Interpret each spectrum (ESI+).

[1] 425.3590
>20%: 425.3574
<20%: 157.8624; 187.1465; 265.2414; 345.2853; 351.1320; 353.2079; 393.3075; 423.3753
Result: Tentative composition C24H50NaO4+. Another ion of the same compound would help confirm this. Eluted at 515 s.

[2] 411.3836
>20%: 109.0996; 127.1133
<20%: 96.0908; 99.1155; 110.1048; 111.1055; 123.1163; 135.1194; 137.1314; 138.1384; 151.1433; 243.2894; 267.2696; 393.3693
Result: Composition C26H51O3+; not identified further. This scan alone may not settle the call. Much of the strong signal is not assigned to this ion. Eluted at 502 s.

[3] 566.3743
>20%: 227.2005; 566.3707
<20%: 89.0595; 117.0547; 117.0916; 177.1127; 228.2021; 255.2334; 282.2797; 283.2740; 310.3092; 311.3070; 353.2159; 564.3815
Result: By mass alone: 117.0916 C6H13O2+, 117.0547 C5H9O3+, 89.0595 C4H9O2+. Eluted at 520 s.

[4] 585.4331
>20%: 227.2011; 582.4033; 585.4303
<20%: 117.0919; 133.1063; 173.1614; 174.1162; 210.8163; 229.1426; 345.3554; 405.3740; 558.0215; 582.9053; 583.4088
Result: Tentative composition C31H62NaO8+. This scan alone may not settle the call. Eluted at 515 s.

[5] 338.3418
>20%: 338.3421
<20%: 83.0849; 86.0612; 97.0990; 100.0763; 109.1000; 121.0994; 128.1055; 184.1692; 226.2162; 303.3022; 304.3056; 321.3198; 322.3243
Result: Composition C22H44NO+; not identified further. Eluted at 503 s.

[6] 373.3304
>20%: 311.2939 [C20H39O2+ loss of C2H6O2]
<20%: 83.0869; 85.1016 [C6H13+]; 89.0556; 95.0865; 111.1167; 155.1795 [C11H23+]; 232.9996; 235.1413; 267.2631; 268.2728; 310.2516; 312.2953; 328.2028
Result: Ion C22H45O4+, likely [M+H]+ of C22H44O4; structure open. This scan alone may not settle the call. (p = 0.73). Eluted at 492 s.
Chance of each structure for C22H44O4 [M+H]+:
0.35 2-(2-hydroxyethoxy)ethyl octadecanoate, CCCCCCCCCCCCCCCCCC(=O)OCCOCCO
0.15 2-(2-hydroxyethoxy)ethyl 16-methylheptadecanoate, CC(C)CCCCCCCCCCCCCCC(=O)OCCOCCO
0.06 2-(2-hydroxyethoxy)ethyl 2-octyldecanoate, CCCCCCCCC(CCCCCCCC)C(=O)OCCOCCO
0.44 not listed

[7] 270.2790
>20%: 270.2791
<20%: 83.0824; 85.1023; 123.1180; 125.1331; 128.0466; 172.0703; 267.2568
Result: Tentative composition C17H36NO+. Eluted at 492 s.

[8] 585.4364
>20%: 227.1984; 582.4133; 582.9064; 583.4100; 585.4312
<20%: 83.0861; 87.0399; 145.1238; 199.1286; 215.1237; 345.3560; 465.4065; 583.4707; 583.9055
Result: Tentative composition C31H62NaO8+. This scan alone may not settle the call. Eluted at 513 s.

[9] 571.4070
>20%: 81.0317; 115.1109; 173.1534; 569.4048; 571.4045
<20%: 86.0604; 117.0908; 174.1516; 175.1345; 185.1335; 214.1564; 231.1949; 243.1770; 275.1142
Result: By mass alone: 86.0604 C4H8NO+. Eluted at 512 s.

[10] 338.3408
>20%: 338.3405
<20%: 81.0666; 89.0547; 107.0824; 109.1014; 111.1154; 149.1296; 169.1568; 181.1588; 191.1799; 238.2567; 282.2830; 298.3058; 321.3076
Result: Composition C22H44NO+; not identified further. This scan alone may not settle the call. Eluted at 500 s.

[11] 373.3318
>20%: 311.2937 [C20H39O2+ loss of C2H6O2]
<20%: 81.0696 [C6H9+]; 85.0999; 89.0586; 119.0760; 197.1866; 267.2688 [C18H35O+]; 268.2734; 312.2993; 355.3087
Result: Tentative composition C22H45O4+. This scan alone may not settle the call. (p = 0.82). Eluted at 494 s.
Chance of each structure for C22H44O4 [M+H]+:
0.31 2-(2-hydroxyethoxy)ethyl octadecanoate, CCCCCCCCCCCCCCCCCC(=O)OCCOCCO
0.11 2-(2-hydroxyethoxy)ethyl 16-methylheptadecanoate, CC(C)CCCCCCCCCCCCCCC(=O)OCCOCCO
0.03 2-(2-hydroxyethoxy)ethyl 2-octyldecanoate, CCCCCCCCC(CCCCCCCC)C(=O)OCCOCCO
0.55 not listed

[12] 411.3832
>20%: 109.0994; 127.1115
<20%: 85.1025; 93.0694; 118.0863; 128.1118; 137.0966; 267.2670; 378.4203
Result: Composition C26H51O3+; not identified further. This scan alone may not settle the call. Much of the strong signal is not assigned to this ion. Eluted at 503 s.

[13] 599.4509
>20%: 599.4490 [C32H64NaO8+ precursor]
<20%: 81.0306 [C3H6NaO+]; 87.0430 [C4H7O2+]; 115.1116 [C7H15O+]; 117.0918 [C6H13O2+]; 173.1524 [C10H21O2+]; 175.1291; 185.1344; 214.1529; 227.2012 [C14H27O2+]; 231.1960 [C13H27O3+]; 233.1742 [C12H25O4+]; 243.1795; 272.1945
Result: Tentative composition C32H64NaO8+. Another ion of the same compound would help confirm this. (p = 0.69). Eluted at 520 s.

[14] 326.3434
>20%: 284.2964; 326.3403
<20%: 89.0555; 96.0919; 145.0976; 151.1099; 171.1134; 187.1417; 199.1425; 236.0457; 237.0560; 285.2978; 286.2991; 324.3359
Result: Composition C21H44NO+; not identified further. This scan alone may not settle the call. Eluted at 506 s.

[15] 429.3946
>20%: 109.1005 [C8H13+]; 110.1043
<20%: 123.1120; 127.1118 [C8H15O+]; 149.1399; 165.1284; 213.0064; 221.1180; 310.9339; 355.3175; 393.3712 [C26H49O2+ loss of 2 H2O]; 394.3797; 411.4005; 427.2922
Result: Composition C26H53O4+; not identified further. This scan alone may not settle the call. (p = 0.91). Eluted at 504 s.

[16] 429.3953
>20%: 109.1009 [C8H13+]
<20%: 99.1185; 110.1053; 127.1134; 182.9957; 202.0603; 311.3093; 393.3832; 394.3857; 411.3393; 411.3918; 412.3809; 427.3027
Result: Composition C26H53O4+; not identified further. This scan alone may not settle the call. (p = 0.91). Eluted at 504 s.

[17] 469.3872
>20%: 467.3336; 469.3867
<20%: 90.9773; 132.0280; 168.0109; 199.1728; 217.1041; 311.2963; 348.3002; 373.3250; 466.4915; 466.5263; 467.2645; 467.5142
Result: Tentative composition C26H54NaO5+. Another ion of the same compound would help confirm this. Eluted at 512 s.

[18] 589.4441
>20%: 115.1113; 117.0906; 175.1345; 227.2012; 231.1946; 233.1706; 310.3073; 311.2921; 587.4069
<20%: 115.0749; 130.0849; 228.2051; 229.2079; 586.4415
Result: Tentative composition C36H61O6+. This scan alone may not settle the call. Eluted at 518 s.

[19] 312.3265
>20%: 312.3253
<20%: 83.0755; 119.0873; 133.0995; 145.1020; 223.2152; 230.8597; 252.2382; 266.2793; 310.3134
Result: Tentative composition C20H42NO+. This scan alone may not settle the call. Eluted at 497 s.

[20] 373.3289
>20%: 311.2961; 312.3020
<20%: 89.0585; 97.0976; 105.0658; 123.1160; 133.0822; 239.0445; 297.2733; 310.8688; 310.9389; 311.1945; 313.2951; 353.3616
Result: Composition C22H45O4+; not identified further. This scan alone may not settle the call. Eluted at 495 s.

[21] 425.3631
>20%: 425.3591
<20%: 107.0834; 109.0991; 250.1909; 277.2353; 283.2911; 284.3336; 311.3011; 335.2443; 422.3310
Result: Tentative composition C26H49O4+. This scan alone may not settle the call. Eluted at 514 s.

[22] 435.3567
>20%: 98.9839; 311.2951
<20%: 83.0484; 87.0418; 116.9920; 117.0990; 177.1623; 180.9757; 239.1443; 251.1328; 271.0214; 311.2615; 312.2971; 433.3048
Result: Tentatively didodecyl hydrogen phosphate, CCCCCCCCCCCCOP(=O)(O)OCCCCCCCCCCCC or a related isomer (C24H51O4P, [M+H]+). Eluted at 495 s.

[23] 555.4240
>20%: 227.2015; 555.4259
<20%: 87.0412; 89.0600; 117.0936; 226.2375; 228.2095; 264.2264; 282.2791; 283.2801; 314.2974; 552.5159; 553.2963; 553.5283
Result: Composition C30H60NaO7+; not identified further. This scan alone may not settle the call. Eluted at 520 s.

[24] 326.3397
>20%: 284.2935 [C18H38NO+ loss of C3H6]; 285.2947; 326.3409
<20%: 98.9851; 123.1160 [C9H15+]; 134.0925; 185.1759; 186.2228; 189.1635; 243.2077; 268.1273; 282.2852; 309.2048; 324.3070
Result: Ion C21H44NO+, likely [M+H]+ of C21H43NO; structure open. This scan alone may not settle the call. (p = 0.87). Eluted at 507 s.
Chance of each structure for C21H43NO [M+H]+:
0.10 N-propan-2-yloctadecanamide, CCCCCCCCCCCCCCCCCC(=O)NC(C)C
0.90 not listed

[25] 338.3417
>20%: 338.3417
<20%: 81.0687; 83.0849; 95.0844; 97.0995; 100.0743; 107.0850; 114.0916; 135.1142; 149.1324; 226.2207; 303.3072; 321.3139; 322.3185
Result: Composition C22H44NO+; not identified further. This scan alone may not settle the call. Eluted at 502 s.

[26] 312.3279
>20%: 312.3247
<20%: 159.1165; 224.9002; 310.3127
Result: Tentative composition C20H42NO+. This scan alone may not settle the call. Eluted at 496 s.

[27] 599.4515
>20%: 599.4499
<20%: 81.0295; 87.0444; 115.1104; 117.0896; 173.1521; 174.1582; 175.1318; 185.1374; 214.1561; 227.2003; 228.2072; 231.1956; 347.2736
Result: Tentative composition C32H64NaO8+. Another ion of the same compound would help confirm this. Eluted at 518 s.

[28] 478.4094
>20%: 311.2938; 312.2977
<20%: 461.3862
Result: Composition C26H56NO6+; not identified further. Much of the strong signal is not assigned to this ion. Eluted at 492 s.

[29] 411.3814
>20%: 109.1000 [C8H13+]; 127.1127
<20%: 81.0676; 110.1050; 121.0913; 126.1415; 143.0508; 171.0829; 187.1022; 207.2021; 285.2798 [C18H37O2+]; 335.3645 [C24H47+ loss of C2H4O3]; 373.3455; 393.3671
Result: Tentative composition C26H51O3+. This scan alone may not settle the call. (p = 0.84). Eluted at 501 s.

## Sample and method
Organism or sample type: Homo sapiens
MS platform: maXis impact HD
Extract: 90% ethanol-water
Material: stool (fecal swab)
Method: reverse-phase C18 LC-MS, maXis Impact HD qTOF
Project: American Gut Phase 1 - Metabolomics
